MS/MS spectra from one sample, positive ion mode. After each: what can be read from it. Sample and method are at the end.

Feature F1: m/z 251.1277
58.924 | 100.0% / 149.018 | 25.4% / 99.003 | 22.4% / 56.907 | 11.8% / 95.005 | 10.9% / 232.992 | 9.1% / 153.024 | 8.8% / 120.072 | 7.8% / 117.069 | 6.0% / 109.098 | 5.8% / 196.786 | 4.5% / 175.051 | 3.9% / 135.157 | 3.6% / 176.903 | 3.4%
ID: Composition C14H19O4+; not identified further. A better scan would help confirm this. Some main peaks are unassigned, so the spectrum may be mixed. RT = 3418 s

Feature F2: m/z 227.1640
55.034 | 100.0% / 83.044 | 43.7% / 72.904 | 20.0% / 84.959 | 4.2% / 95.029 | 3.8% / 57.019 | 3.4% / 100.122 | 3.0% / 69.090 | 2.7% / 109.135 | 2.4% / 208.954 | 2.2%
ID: Composition C13H23O3+; not identified further. A better scan would help confirm this. Some main peaks are unassigned, so the spectrum may be mixed. RT = 3418 s

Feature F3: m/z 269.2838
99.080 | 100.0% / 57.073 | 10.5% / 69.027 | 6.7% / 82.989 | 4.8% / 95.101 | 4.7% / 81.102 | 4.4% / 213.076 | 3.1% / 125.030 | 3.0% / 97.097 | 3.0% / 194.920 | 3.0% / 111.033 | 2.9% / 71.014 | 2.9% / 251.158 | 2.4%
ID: Tentative composition C18H37O+. RT = 3417 s.
Peak formulas, by exact mass: 99.080 C6H11O+

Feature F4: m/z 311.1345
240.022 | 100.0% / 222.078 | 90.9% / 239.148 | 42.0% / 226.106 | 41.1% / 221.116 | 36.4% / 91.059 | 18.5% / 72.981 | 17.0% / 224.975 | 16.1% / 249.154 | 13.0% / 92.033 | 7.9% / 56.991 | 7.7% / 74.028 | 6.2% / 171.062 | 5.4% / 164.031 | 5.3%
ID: Reads as siloxane background ion. A better scan would help confirm this. RT = 3418 s

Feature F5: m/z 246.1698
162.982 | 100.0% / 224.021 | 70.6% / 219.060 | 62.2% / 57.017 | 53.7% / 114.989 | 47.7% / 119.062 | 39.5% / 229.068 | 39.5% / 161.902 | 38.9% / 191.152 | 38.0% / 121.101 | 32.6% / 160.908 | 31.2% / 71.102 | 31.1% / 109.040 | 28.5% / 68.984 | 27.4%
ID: Tentative composition C12H24NO4+. Some main peaks are unassigned, so the spectrum may be mixed. RT = 3418 s

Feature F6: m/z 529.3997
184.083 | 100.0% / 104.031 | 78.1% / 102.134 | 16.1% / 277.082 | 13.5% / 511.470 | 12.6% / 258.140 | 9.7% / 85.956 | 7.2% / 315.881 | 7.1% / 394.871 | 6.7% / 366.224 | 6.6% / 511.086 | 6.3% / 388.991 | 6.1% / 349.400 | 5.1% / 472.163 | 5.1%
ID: Tentative composition C32H53N2O4+. RT = 3418 s

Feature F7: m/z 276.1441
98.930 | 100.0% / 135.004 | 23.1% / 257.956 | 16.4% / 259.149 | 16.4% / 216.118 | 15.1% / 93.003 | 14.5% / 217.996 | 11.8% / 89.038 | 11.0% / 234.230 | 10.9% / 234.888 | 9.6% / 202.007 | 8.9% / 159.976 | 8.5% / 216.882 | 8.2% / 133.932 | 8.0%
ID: Unknown. RT = 3417 s

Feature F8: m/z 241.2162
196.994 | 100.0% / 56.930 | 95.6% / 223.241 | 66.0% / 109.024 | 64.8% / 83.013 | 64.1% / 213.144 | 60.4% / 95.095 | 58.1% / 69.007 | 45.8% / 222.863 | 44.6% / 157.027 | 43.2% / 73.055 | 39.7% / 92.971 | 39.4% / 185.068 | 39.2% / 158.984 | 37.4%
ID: Tentative composition C15H29O2+. Some main peaks are unassigned, so the spectrum may be mixed. RT = 3418 s

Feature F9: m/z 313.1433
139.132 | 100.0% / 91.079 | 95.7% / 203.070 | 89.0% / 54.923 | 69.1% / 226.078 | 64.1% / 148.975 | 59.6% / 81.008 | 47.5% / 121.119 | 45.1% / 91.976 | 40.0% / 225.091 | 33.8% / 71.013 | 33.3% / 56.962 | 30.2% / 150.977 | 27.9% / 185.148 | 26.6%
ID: Tentative composition C19H21O4+. Some main peaks are unassigned, so the spectrum may be mixed. RT = 3418 s

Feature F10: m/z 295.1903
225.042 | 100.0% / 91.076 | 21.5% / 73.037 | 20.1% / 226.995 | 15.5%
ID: Reads as siloxane background ion. RT = 3418 s

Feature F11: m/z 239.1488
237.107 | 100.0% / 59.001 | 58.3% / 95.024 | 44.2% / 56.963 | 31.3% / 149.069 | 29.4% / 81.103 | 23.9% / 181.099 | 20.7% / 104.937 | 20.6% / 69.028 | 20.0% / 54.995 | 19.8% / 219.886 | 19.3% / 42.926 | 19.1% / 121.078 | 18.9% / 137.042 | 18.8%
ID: Unknown. RT = 3418 s

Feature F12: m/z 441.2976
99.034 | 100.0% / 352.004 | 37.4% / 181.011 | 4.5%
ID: Tentative composition C26H42NaO4+. This ion alone may not settle the call. Some main peaks are unassigned, so the spectrum may be mixed. RT = 3417 s

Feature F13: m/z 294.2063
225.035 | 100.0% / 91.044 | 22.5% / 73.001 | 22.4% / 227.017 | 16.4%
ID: Tentative composition C17H28NO3+. Some main peaks are unassigned, so the spectrum may be mixed. RT = 3418 s

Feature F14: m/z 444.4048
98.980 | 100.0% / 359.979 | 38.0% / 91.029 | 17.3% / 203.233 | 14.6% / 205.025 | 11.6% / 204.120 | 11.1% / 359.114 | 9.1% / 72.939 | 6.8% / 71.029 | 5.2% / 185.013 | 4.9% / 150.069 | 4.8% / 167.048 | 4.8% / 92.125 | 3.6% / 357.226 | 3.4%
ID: Composition C26H54NO4+; not identified further. A better scan would help confirm this. Some main peaks are unassigned, so the spectrum may be mixed. RT = 3418 s

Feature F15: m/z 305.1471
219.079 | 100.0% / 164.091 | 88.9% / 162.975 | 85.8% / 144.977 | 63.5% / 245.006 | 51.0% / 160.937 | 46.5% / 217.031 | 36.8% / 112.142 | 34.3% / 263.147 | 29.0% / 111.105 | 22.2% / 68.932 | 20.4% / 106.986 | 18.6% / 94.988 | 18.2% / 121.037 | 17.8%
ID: Tentative composition C14H22N2NaO4+. This ion alone may not settle the call. RT = 3417 s

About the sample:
Species: Homo sapiens
MS platform: Orbitrap Eclipse
Material: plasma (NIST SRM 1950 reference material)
Method: MS/MS in quadrupole linear ion trap
Data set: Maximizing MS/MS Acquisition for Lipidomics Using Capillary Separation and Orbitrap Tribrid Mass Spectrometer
